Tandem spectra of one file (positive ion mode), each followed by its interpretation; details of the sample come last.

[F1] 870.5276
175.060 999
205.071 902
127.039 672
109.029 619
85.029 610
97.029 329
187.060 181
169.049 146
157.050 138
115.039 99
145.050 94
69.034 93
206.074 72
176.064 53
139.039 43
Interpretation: Fragments with one fitting formula: 127.039 C6H7O3+, 115.039 C5H7O3+, 109.029 C6H5O2+, 97.029 C5H5O2+, 85.029 C4H5O2+, 69.034 C4H5O+. RT = 281 s

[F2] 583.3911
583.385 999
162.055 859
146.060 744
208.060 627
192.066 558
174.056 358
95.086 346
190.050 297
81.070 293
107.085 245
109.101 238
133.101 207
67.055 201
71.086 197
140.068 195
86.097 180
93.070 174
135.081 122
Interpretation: Fragments with one fitting formula: 135.081 C9H11O+, 109.101 C8H13+, 107.085 C8H11+, 95.086 C7H11+, 93.070 C7H9+, 86.097 C5H12N+, 81.070 C6H9+, 71.086 C5H11+, 67.055 C5H7+. RT = 288 s

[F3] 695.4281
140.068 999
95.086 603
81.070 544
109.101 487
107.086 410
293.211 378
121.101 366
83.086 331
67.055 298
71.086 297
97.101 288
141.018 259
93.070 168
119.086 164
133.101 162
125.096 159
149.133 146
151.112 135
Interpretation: Fragments with one fitting formula: 151.112 C10H15O+, 125.096 C8H13O+, 119.086 C9H11+, 109.101 C8H13+, 107.086 C8H11+, 97.101 C7H13+, 95.086 C7H11+, 93.070 C7H9+, 83.086 C6H11+, 81.070 C6H9+, 71.086 C5H11+, 67.055 C5H7+. RT = 299 s

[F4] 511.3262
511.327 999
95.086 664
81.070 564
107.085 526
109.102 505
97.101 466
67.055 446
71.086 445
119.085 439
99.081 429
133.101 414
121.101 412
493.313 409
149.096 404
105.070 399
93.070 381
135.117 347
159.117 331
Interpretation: Likely formula C28H46O8 ([M+H]+, ion C28H47O8+). RT = 289 s.
Peak formulas, by exact mass: 67.055 C5H7+; 71.086 C5H11+; 81.070 C6H9+; 93.070 C7H9+; 95.086 C7H11+; 97.101 C7H13+; 99.081 C6H11O+; 105.070 C8H9+; 107.085 C8H11+; 109.102 C8H13+; 119.085 C9H11+; 135.117 C10H15+; 149.096 C10H13O+; 159.117 C12H15+; 511.327 C28H47O8+ precursor

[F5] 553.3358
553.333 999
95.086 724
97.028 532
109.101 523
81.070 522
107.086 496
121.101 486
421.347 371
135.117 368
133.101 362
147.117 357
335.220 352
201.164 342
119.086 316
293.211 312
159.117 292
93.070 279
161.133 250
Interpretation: Fragments with one fitting formula: 161.133 C12H17+, 159.117 C12H15+, 147.117 C11H15+, 135.117 C10H15+, 119.086 C9H11+, 109.101 C8H13+, 107.086 C8H11+, 95.086 C7H11+, 93.070 C7H9+, 81.070 C6H9+. RT = 270 s

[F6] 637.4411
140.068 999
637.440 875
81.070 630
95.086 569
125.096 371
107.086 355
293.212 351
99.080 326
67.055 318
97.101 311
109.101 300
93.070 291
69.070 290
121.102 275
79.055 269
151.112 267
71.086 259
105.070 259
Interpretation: Fragments with one fitting formula: 151.112 C10H15O+, 125.096 C8H13O+, 109.101 C8H13+, 107.086 C8H11+, 105.070 C8H9+, 97.101 C7H13+, 95.086 C7H11+, 93.070 C7H9+, 81.070 C6H9+, 79.055 C6H7+, 71.086 C5H11+, 69.070 C5H9+, 67.055 C5H7+. RT = 297 s

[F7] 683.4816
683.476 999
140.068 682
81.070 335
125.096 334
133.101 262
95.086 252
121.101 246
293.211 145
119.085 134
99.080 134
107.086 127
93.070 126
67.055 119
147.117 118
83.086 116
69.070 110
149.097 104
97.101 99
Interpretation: Fragments with one fitting formula: 149.097 C10H13O+, 147.117 C11H15+, 125.096 C8H13O+, 119.085 C9H11+, 107.086 C8H11+, 99.080 C6H11O+, 97.101 C7H13+, 95.086 C7H11+, 93.070 C7H9+, 83.086 C6H11+, 81.070 C6H9+, 69.070 C5H9+, 67.055 C5H7+. RT = 294 s

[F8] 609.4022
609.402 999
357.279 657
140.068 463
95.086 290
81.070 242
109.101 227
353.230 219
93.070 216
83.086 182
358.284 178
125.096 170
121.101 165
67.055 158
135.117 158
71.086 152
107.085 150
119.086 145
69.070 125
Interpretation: Fragments with one fitting formula: 135.117 C10H15+, 119.086 C9H11+, 109.101 C8H13+, 107.085 C8H11+, 95.086 C7H11+, 93.070 C7H9+, 83.086 C6H11+, 81.070 C6H9+, 71.086 C5H11+, 69.070 C5H9+, 67.055 C5H7+. RT = 297 s

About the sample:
Organism: Mus musculus
Acquired on: Q Exactive
Preparation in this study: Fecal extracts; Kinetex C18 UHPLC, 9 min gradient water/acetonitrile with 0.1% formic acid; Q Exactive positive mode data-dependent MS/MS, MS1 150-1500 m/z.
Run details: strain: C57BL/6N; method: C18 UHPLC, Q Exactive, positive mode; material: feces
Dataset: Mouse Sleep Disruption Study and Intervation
Keywords: Sleep Disruption
